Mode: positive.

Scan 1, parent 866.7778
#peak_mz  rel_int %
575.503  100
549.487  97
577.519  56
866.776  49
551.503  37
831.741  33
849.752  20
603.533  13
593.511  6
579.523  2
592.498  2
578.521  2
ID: Ion formula C53H104NO7+; adduct and structure open. Likely class: Glycerolipids. RT 555 s.
Peaks: m/z 549.487 C35H65O4+; m/z 551.503 C35H67O4+; m/z 577.519 C37H69O4+; m/z 831.741 C53H99O6+ (loss of H2O + NH3); m/z 849.752 C53H101O7+ (loss of NH3); m/z 866.776 C53H104NO7+ precursor

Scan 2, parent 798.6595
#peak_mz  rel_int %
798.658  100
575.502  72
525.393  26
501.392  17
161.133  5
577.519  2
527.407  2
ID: Ion formula probably C50H88NO6+. RT 559 s.
Peaks: m/z 161.133 C12H17+; m/z 501.392 C32H53O4+; m/z 525.393 C34H53O4+; m/z 575.502 C37H67O4+; m/z 798.658 C50H88NO6+ precursor

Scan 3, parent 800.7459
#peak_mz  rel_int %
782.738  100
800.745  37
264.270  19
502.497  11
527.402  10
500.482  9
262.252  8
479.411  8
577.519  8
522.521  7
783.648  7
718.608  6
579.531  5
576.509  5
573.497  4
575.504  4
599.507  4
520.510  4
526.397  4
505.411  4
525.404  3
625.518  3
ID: Ion C52H98NO4+, likely [M+H]+ of C52H97NO4; structure open. RT 561 s.
Structure candidates for C52H97NO4 [M+H]+, most likely first: CCCCCC=CCC=CCCCCCCCC(=O)OCC(NC(=O)CCCCCCCCCCCCCCC)C(O)C=CCCCCCCCCCCCCC (in silico), p=18%; something else, p=82%
Peaks: m/z 262.252 C18H32N+; m/z 264.270 C18H34N+; m/z 479.411 C30H55O4+; m/z 502.497 C34H64NO+; m/z 575.504 C37H67O4+; m/z 577.519 C37H69O4+; m/z 782.738 C52H96NO3+ (loss of H2O); m/z 800.745 C52H98NO4+ precursor

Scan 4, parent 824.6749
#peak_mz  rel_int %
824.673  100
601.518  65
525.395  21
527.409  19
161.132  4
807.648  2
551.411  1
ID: Ion formula probably C52H90NO6+. RT 562 s.
Peaks: m/z 525.395 C34H53O4+; m/z 527.409 C34H55O4+; m/z 601.518 C39H69O4+; m/z 824.673 C52H90NO6+ precursor

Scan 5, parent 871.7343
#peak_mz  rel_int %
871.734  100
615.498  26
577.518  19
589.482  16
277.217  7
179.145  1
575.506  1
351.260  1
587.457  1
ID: Ion formula probably C55H99O7+. RT 562 s.
Peaks: m/z 277.217 C18H29O2+; m/z 577.518 C37H69O4+; m/z 589.482 C37H65O5+; m/z 615.498 C39H67O5+; m/z 871.734 C55H99O7+ precursor

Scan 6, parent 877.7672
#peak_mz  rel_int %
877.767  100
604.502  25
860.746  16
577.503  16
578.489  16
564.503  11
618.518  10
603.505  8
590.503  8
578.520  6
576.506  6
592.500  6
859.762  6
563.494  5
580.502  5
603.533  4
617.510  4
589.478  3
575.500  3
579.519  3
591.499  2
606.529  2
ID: Ion formula probably C54H102NO7+. The selected precursor is its M+1 isotope peak. RT 562 s.

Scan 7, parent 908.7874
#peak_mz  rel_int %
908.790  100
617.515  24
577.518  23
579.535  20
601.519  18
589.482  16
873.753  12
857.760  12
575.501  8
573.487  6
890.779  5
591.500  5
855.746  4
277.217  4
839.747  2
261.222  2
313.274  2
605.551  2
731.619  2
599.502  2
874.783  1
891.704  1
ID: Ion formula probably C55H106NO8+. RT 562 s.
Peaks: m/z 261.222 C18H29O+; m/z 277.217 C18H29O2+; m/z 313.274 C19H37O3+; m/z 575.501 C37H67O4+; m/z 577.518 C37H69O4+; m/z 579.535 C37H71O4+; m/z 591.500 C37H67O5+; m/z 605.551 C39H73O4+; m/z 855.746 C55H99O6+ (loss of 2 H2O + NH3); m/z 873.753 C55H101O7+ (loss of H2O + NH3); m/z 890.779 C55H104NO7+ (loss of H2O); m/z 908.790 C55H106NO8+ precursor

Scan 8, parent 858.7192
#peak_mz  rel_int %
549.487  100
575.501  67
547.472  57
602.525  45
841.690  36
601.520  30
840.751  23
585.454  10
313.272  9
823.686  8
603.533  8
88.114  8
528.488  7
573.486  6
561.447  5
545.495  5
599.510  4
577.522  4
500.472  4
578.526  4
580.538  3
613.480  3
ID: Ion formula probably C53H96NO7+. RT 565 s.
Peaks: m/z 545.495 C36H65O3+; m/z 547.472 C35H63O4+; m/z 549.487 C35H65O4+; m/z 573.486 C37H65O4+; m/z 575.501 C37H67O4+; m/z 585.454 C37H61O5+; m/z 601.520 C39H69O4+; m/z 602.525 C39H70O4+•; m/z 603.533 C39H71O4+; m/z 823.686 C53H91O6+ (loss of H2O + NH3); m/z 841.690 C53H93O7+ (loss of NH3)

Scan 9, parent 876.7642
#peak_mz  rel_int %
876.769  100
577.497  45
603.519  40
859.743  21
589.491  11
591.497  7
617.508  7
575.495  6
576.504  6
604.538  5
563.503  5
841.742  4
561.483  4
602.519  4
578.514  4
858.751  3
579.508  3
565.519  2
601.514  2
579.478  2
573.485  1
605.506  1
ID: Ion formula C54H102NO7+; adduct and structure open. Likely class: Glycerolipids. This scan alone may not settle the call. RT 565 s.
Peaks: m/z 563.503 C36H67O4+; m/z 565.519 C36H69O4+; m/z 575.495 C36H65NO4+•; m/z 578.514 C36H68NO4+; m/z 591.497 C37H67O5+; m/z 602.519 C38H68NO4+; m/z 603.519 C35H71O7+; m/z 859.743 C54H99O7+ (loss of NH3); m/z 876.769 C54H102NO7+ precursor

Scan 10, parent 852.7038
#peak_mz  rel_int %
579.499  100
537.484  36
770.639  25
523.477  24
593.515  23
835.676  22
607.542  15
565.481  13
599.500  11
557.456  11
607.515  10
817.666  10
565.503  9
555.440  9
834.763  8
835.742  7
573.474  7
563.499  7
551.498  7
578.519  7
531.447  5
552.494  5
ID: Ion formula probably C54H94NO6+. Likely class: Glycerolipids. RT 567 s.
Peaks: m/z 555.440 C36H59O4+; m/z 557.456 C36H61O4+; m/z 565.481 C35H65O5+; m/z 565.503 C39H65O2+; m/z 578.519 C36H68NO4+; m/z 579.499 C36H67O5+; m/z 593.515 C37H69O5+; m/z 770.639 C49H86O6+•

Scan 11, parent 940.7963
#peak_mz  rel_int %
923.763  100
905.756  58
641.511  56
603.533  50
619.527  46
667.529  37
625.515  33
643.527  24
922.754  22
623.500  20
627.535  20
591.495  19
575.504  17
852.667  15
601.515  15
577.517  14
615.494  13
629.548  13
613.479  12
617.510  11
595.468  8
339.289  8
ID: Ion formula C59H106NO7+; adduct and structure open. This scan alone may not settle the call. RT 568 s.

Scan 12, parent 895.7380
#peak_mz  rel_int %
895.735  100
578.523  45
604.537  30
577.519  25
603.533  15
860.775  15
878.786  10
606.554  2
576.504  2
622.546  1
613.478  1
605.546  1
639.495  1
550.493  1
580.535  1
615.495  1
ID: Ion formula probably C55H100NaO7+. RT 571 s.

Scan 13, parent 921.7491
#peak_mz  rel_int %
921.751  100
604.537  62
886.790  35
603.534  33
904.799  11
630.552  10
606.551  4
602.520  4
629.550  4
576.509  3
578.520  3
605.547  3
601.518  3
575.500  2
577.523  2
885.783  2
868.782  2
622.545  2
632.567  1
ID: Ion formula C57H102NaO7+; adduct and structure open. Another ion of the same compound would help confirm this. RT 573 s.

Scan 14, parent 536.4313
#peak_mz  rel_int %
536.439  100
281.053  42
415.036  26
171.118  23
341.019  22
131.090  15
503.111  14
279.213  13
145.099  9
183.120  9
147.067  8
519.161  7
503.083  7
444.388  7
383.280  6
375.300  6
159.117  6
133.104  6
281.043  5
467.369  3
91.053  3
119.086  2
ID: Small ions: 171.118 C13H15+, 159.117 C12H15+. RT 574 s.

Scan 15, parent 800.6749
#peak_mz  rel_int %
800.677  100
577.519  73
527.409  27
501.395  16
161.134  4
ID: Ion formula probably C50H90NO6+. RT 574 s.
Peaks: m/z 161.134 C12H17+; m/z 501.395 C32H53O4+; m/z 527.409 C34H55O4+; m/z 577.519 C37H69O4+; m/z 800.677 C50H90NO6+ precursor

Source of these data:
Run type: pooled QC
Method: positive ion mode
Title: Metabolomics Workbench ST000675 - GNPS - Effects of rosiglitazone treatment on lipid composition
